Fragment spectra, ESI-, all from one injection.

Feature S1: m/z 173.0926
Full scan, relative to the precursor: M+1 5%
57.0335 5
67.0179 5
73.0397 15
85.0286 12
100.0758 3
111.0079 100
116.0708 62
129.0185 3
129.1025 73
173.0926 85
[M-H]- of C7H14N2O3; a weak lead is Gly-Val, CC(C)C(NC(=O)CN)C(=O)O or something close to it. Likely class: Carboxylic acids and derivatives. Observed at 2.6 min. CE 57.
Fragment ions: 57.0335 = C3H5O-; 67.0179 = C4H3O-; 73.0397 = C2H5N2O-; 85.0286 = C4H5O2-; 116.0708 = C5H10NO2-; 129.1025 = C6H13N2O-; 173.0926 = precursor
Candidates for C7H14N2O3 [M-H]-, with the chance of each: Gly-Val, CC(C)C(NC(=O)CN)C(=O)O (69%); Glycylnorvaline, CCCC(NC(=O)CN)C(=O)O (4%); none of these (27%)

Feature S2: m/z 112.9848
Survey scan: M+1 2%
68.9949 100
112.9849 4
[M-H]- of C2HF3O2, probably Trifluoroacetic acid, O=C(O)C(F)(F)F. Likely class: Carboxylic acids and derivatives. Observed at 2.6 min. CE 57.
Fragment ions: 68.9949 = CF3-; 112.9849 = precursor
Candidates for C2HF3O2 [M-H]-, with the chance of each: Trifluoroacetic acid, O=C(O)C(F)(F)F (82%); none of these (18%)

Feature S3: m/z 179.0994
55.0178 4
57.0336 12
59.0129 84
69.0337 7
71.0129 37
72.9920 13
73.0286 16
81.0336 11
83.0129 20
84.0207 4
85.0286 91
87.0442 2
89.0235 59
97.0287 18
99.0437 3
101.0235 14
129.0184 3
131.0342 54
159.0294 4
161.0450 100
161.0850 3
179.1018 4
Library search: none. No formula scored well. The spectrum may be mixed. Observed at 2.7 min. CE 57.

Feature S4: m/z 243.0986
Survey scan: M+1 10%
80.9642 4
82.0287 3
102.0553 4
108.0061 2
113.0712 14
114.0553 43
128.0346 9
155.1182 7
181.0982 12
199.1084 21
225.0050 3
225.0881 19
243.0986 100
[M-H]- of C10H16N2O5; a weak lead is Prolylglutamic acid, O=C(O)CCC(NC(=O)C1CCCN1)C(=O)O or something close to it. Likely class: Carboxylic acids and derivatives. Observed at 2.7 min. CE 57.
Fragment ions: 82.0287 = C4H4NO-; 102.0553 = C4H8NO2-; 113.0712 = C5H9N2O-; 114.0553 = C5H8NO2-; 128.0346 = C5H6NO3-; 155.1182 = C8H15N2O-; 181.0982 = C9H13N2O2-; 199.1084 = C9H15N2O3-; 225.0881 = C10H13N2O4-; 243.0986 = precursor
Candidates for C10H16N2O5 [M-H]-, with the chance of each: Prolylglutamic acid, O=C(O)CCC(NC(=O)C1CCCN1)C(=O)O (60%); none of these (40%)

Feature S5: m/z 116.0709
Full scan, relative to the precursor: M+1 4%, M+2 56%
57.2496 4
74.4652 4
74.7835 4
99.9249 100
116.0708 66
The ion is C5H10NO2-. This scan alone may not settle the call. Observed at 2.7 min. CE 57.

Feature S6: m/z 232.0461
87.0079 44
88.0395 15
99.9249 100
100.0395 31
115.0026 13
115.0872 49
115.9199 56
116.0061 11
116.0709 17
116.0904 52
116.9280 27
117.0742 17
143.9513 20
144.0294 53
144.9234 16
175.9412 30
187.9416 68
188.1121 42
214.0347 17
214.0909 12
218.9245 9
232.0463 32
The ion is C8H10NO7-. Some main peaks are unassigned, so the spectrum may be mixed. The spectrum may be mixed. Observed at 2.7 min. CE 57.

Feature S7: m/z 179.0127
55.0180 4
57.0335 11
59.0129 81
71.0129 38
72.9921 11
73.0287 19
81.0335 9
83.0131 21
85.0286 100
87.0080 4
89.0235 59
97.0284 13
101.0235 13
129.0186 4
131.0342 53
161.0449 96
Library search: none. No formula scored well. The spectrum may be mixed. Observed at 2.7 min. CE 57.

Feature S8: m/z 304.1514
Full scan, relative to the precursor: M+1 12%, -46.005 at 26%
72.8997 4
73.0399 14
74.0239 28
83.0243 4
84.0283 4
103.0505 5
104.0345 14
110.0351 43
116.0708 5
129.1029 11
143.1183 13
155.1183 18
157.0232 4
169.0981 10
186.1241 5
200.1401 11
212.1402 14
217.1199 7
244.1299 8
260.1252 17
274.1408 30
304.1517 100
Ion formula probably C12H22N3O6-. Observed at 2.7 min. CE 57.
Fragment ions: 73.0399 = C2H5N2O-; 74.0239 = C2H4NO2-; 83.0243 = C3H3N2O-; 103.0505 = C3H7N2O2-; 104.0345 = C3H6NO3-; 110.0351 = C4H4N3O-; 116.0708 = C5H10NO2-; 129.1029 = C6H13N2O-; 143.1183 = C7H15N2O-; 155.1183 = C8H15N2O-; 157.0232 = C5H5N2O4-; 169.0981 = C8H13N2O2-; 186.1241 = C8H16N3O2-; 200.1401 = C9H18N3O2-; 212.1402 = C10H18N3O2-; 244.1299 = C10H18N3O4-; 260.1252 = C10H18N3O5-; 274.1408 = C11H20N3O5-; 304.1517 = precursor

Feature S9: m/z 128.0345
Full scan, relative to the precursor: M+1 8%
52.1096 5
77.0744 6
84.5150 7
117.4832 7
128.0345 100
The ion is C5H6NO3-. This scan alone may not settle the call. Observed at 2.7 min. CE 57.

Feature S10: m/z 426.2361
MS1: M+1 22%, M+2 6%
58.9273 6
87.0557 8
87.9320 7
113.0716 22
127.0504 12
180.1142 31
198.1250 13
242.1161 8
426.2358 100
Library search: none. No formula scored well. Observed at 2.6 min. CE 57.

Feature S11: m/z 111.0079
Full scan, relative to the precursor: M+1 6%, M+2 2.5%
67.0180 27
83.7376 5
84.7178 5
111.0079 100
Ion C5H3O3-, likely [M-H]- of C5H4O3; structure open. This scan alone may not settle the call. Observed at 2.7 min. CE 57.
Fragment ions: 67.0180 = C4H3O-; 111.0079 = precursor
Candidates for C5H4O3 [M-H]-, with the chance of each: 3-Furoic acid, O=C(O)c1ccoc1 (29%); 2-Furoic acid, O=C(O)c1ccco1 (6%); 4-hydroxy-5-methylidenefuran-2-one, C=C1OC(=O)C=C1O (3%); none of these (62%)

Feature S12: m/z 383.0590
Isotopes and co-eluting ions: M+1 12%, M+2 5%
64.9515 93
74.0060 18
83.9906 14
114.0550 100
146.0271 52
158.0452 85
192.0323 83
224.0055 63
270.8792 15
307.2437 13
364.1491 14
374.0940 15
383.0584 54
Ion formula probably C12H19N2O8S2-. Likely class: Carboxylic acids and derivatives. Observed at 2.7 min. CE 57.
Fragment ions: 64.9515 = HS2-; 74.0060 = C2H4NS-; 83.9906 = C3H2NS-; 114.0550 = C5H8NO2-; 146.0271 = C5H8NO2S-; 158.0452 = C6H8NO4-; 192.0323 = C6H10NO4S-; 224.0055 = C6H10NO4S2-; 383.0584 = precursor

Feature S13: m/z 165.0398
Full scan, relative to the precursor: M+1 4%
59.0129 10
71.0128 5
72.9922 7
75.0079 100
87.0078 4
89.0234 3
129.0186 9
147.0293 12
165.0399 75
[M-H]- of C5H10O6, probably Xylonic acid, O=C(O)C(O)C(O)C(O)CO. Likely class: Organooxygen compounds. Observed at 2.7 min. CE 57.
Fragment ions: 59.0129 = C2H3O2- acetate or sugar cross-ring ion; 71.0128 = C3H3O2-; 72.9922 = C2HO3-; 75.0079 = C2H3O3-; 87.0078 = C3H3O3-; 129.0186 = C5H5O4-; 147.0293 = C5H7O5-; 165.0399 = precursor
Candidates for C5H10O6 [M-H]-, with the chance of each: Xylonic acid, O=C(O)C(O)C(O)C(O)CO (78%); none of these (22%)

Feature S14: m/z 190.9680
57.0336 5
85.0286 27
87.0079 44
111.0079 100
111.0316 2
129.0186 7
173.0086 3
Ion formula probably C2H7O6S2-. Another ion of the same compound would help confirm this. Some main peaks are unassigned, so the spectrum may be mixed. The spectrum may be mixed. Observed at 2.6 min. CE 57.

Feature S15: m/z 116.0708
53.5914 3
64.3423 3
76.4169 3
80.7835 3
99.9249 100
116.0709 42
The ion is C5H10NO2-. This scan alone may not settle the call. The spectrum may be mixed. Observed at 2.6 min. CE 57.

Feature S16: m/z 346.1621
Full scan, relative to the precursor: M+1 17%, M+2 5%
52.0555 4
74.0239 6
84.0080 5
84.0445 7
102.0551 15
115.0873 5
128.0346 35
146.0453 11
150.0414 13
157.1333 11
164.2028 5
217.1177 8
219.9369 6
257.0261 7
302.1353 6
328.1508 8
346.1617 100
Ion C14H24N3O7-, likely [M-H]- of C14H25N3O7; structure open. This scan alone may not settle the call. Observed at 2.7 min. CE 57.
Fragment ions: 74.0239 = C2H4NO2-; 84.0080 = C3H2NO2-; 84.0445 = C4H6NO-; 102.0551 = C4H8NO2-; 115.0873 = C5H11N2O-; 128.0346 = C5H6NO3-; 146.0453 = C5H8NO4-; 150.0414 = C4H8NO5-; 157.1333 = C8H17N2O-; 217.1177 = C9H17N2O4-; 302.1353 = C12H20N3O6-; 328.1508 = C14H22N3O6-; 346.1617 = precursor

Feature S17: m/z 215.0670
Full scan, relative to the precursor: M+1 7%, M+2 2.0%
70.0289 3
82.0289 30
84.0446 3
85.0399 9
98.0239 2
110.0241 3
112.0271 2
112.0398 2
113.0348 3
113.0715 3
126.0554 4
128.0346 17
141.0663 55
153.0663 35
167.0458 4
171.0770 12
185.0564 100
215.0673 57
Likely O=C1CCC(C(=O)NC(CO)C(=O)O)N1 or a close isomer (C8H12N2O5, [M-H]-). Likely class: Carboxylic acids and derivatives. Observed at 2.6 min. CE 57.
Fragment ions: 82.0289 = C4H4NO-; 85.0399 = C3H5N2O-; 126.0554 = C6H8NO2-; 128.0346 = C5H6NO3-; 141.0663 = C6H9N2O2-; 153.0663 = C7H9N2O2-; 167.0458 = C7H7N2O3-; 171.0770 = C7H11N2O3-; 185.0564 = C7H9N2O4-; 215.0673 = precursor
Candidates for C8H12N2O5 [M-H]-, with the chance of each: O=C1CCC(C(=O)NC(CO)C(=O)O)N1 (72%); none of these (28%)

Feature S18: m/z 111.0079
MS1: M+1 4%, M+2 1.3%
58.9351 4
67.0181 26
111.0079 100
Ion C5H3O3-, likely [M-H]- of C5H4O3; structure open. Observed at 2.7 min. CE 57.
Fragment ions: 67.0181 = C4H3O-; 111.0079 = precursor
Candidates for C5H4O3 [M-H]-, with the chance of each: 3-Furoic acid, O=C(O)c1ccoc1 (7%); 2-Furoic acid, O=C(O)c1ccco1 (5%); none of these (88%)

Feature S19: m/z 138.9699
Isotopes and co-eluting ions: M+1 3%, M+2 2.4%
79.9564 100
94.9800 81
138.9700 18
[M-H]- of C2H4O5S, probably Sulfoacetic acid, O=C(O)CS(=O)(=O)O. Likely class: Organic sulfonic acids and derivatives. Observed at 2.7 min. CE 57.
Fragment ions: 94.9800 = CH3O3S-; 138.9700 = precursor
Candidates for C2H4O5S [M-H]-, with the chance of each: Sulfoacetic acid, O=C(O)CS(=O)(=O)O (80%); none of these (20%)

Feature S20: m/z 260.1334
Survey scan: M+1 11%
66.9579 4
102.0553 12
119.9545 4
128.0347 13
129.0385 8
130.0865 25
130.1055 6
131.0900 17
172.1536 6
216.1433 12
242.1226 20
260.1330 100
The ion is C11H19N2O5-. What was isolated is the M+1 isotope of that ion. Observed at 2.6 min. CE 57.

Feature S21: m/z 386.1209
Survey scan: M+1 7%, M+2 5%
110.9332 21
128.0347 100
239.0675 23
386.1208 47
The ion is C15H20N3O9-. This scan alone may not settle the call. Observed at 2.7 min. CE 57.
Fragment ions: 128.0347 = C5H6NO3-; 239.0675 = C10H11N2O5-; 386.1208 = precursor

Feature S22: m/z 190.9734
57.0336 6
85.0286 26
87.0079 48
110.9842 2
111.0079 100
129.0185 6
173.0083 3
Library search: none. Formula candidates: C6H4ClO5- (score 0.29, explains 64%). Precursor loses HPO3 to 111.0079. The spectrum may be mixed. Observed at 2.6 min. CE 57.

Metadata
Instrument: Thermo Q Exactive HF hybrid Orbitrap
Study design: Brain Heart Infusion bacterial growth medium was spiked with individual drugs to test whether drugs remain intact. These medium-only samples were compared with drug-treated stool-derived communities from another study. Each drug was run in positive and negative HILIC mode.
Material: bacterial growth medium
Run type: medium control
Treatment: Tamoxifen
Medium: Brain Heart Infusion
Dose: 20 µM
Title: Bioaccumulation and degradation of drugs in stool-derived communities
